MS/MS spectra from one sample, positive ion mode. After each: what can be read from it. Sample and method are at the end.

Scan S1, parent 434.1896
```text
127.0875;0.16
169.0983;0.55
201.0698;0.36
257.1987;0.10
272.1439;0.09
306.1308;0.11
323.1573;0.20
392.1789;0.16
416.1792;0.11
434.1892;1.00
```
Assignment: Likely formula C17H31N5O4S2 ([M+H]+, ion C17H32N5O4S2+). Class: Carboxylic acids and derivatives. (p = 0.85). It comes off at 0.6 min.
Peak formulas, by exact mass: 127.0875: C6H11N2O+; 169.0983: C8H13N2O2+; 257.1987: C12H25N4O2+ loss of C5H7NO2S2; 272.1439: C12H22N3O2S+ loss of C5H10N2O2S; 392.1789: C15H30N5O3S2+ loss of C2H2O; 416.1792: C17H30N5O3S2+ loss of H2O; 434.1892: C17H32N5O4S2+ (precursor)

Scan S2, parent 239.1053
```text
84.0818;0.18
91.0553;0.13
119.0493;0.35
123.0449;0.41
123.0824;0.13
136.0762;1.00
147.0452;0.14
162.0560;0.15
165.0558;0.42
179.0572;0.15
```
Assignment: [M+H]+ of C11H14N2O4; a weak lead is Gly-Tyr, NCC(=O)NC(Cc1ccc(O)cc1)C(=O)O or something close to it. (p = 0.64). It comes off at 0.6 min.
Peak formulas, by exact mass: 84.0818: C5H10N+ loss of C6H5NO4; 91.0553: C7H7+ loss of C4H8N2O4; 119.0493: C8H7O+ loss of C3H8N2O3; 123.0449: C7H7O2+ loss of C4H8N2O2; 123.0824: C8H11O+ loss of C3H4N2O3; 136.0762: C8H10NO+ loss of C3H5NO3; 147.0452: C9H7O2+ loss of C2H8N2O2; 162.0560: C9H8NO2+ loss of C2H7NO2; 165.0558: C9H9O3+ loss of C2H6N2O

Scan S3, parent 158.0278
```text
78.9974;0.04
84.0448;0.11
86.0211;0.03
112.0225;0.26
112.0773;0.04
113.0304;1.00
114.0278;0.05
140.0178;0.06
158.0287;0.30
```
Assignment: Likely Cc1ncsc1CC(=O)O (C6H7NO2S, [M+H]+). (p = 0.73). It comes off at 0.8 min.
Chance of each structure for C6H7NO2S [M+H]+: 73% Cc1ncsc1CC(=O)O; 27% none of these
Peak formulas, by exact mass: 84.0448: C4H6NO+ loss of C2H2OS; 112.0225: C5H6NS+ loss of CH2O2; 140.0178: C6H6NOS+ loss of H2O; 158.0287: C6H8NO2S+ (precursor)

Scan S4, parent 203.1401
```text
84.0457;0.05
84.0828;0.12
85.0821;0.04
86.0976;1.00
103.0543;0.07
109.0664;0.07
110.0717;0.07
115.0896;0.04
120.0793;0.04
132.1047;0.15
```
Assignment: Likely formula C9H18N2O3 ([M+H]+, ion C9H19N2O3+). Class: Carboxylic acids and derivatives. This scan alone may not settle the call. (p = 0.87). It comes off at 0.8 min.
Chance of each structure for C9H18N2O3 [M+H]+: 11% Ala-Ile, CCC(C)C(NC(=O)C(C)N)C(=O)O; 3% Ala-Leu, CC(C)CC(NC(=O)C(C)N)C(=O)O; 86% none of these
Peak formulas, by exact mass: 84.0457: C4H6NO+ loss of C5H13NO2; 86.0976: C5H12N+ loss of C4H7NO3; 103.0543: C8H7+ loss of CH12N2O3; 109.0664: C7H9O+ loss of C2H10N2O2

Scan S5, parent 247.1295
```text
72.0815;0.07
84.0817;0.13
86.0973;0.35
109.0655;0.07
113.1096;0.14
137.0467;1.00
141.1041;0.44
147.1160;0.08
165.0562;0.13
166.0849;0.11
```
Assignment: Likely formula C10H18N2O5 ([M+H]+, ion C10H19N2O5+). This scan alone may not settle the call. (p = 0.71). It comes off at 0.9 min.
Chance of each structure for C10H18N2O5 [M+H]+: 15% aspartylleucine, CC(C)CC(NC(=O)C(N)CC(=O)O)C(=O)O; 5% Asp-Ile, CCC(C)C(NC(=O)C(N)CC(=O)O)C(=O)O; 3% Leu-Asp, CC(C)CC(N)C(=O)NC(CC(=O)O)C(=O)O; 3% 2-[(2-amino-3-carboxypropanoyl)amino]hexanoic acid, CCCCC(NC(=O)C(N)CC(=O)O)C(=O)O; 3% beta-Aspartylleucine, CC(C)CC(NC(=O)CC(N)C(=O)O)C(=O)O; 71% none of these
Peak formulas, by exact mass: 72.0815: C4H10N+ loss of C6H9NO5; 84.0817: C5H10N+ loss of C5H9NO5; 86.0973: C5H12N+ loss of C5H7NO5; 109.0655: C7H9O+ loss of C3H10N2O4; 141.1041: C7H13N2O+ loss of C3H6O4; 165.0562: C9H9O3+ loss of CH10N2O2

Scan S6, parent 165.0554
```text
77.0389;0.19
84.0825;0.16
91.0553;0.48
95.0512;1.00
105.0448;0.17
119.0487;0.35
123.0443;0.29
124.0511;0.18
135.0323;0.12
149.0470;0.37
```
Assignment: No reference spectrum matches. No confident formula. Mass differences fit C2H2O to 123.0443, C2H2O3 to 91.0553. By mass alone: 91.0553 C7H7+, 77.0389 C6H5+. Possible markers: 91.0553 (benzyl or tropylium). It comes off at 0.4 min.

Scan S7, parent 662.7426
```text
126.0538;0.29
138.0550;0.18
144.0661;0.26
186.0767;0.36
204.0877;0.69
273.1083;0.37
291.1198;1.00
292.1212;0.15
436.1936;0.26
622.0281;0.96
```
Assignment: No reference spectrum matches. No confident formula. By mass alone: 144.0661 C6H10NO3+. It comes off at 0.9 min.

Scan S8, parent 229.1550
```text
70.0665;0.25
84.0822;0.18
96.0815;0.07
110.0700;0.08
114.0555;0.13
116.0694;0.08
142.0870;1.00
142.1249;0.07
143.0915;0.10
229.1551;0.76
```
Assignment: Tentatively Tmap, CC(C(=O)N1CCCC1C(=O)[O-])[N+](C)(C)C (C11H21N2O3, [M]+). (p = 0.61). It comes off at 0.5 min.
Chance of each structure: 61% Tmap, CC(C(=O)N1CCCC1C(=O)[O-])[N+](C)(C)C as [M]+; 3% C[N+](C)(C)CCC(=O)N1CCCC1C(=O)O as [M]+ (in silico); 36% none of these
Peak formulas, by exact mass: 70.0665: C4H8N+ loss of C7H13NO3; 84.0822: C5H10N+ loss of C6H11NO3; 96.0815: C6H10N+ loss of C5H11NO3; 114.0555: C5H8NO2+ loss of C6H13NO; 142.0870: C7H12NO2+ loss of C4H9NO; 229.1551: C11H21N2O3+ (precursor)

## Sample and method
Species: Mus musculus
MS platform: maXis
Preparation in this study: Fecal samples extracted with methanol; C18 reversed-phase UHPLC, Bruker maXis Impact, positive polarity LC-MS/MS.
Extract: methanol
Material: feces
Method: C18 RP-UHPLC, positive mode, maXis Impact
Study: SEED Mouse Fecal
Accession: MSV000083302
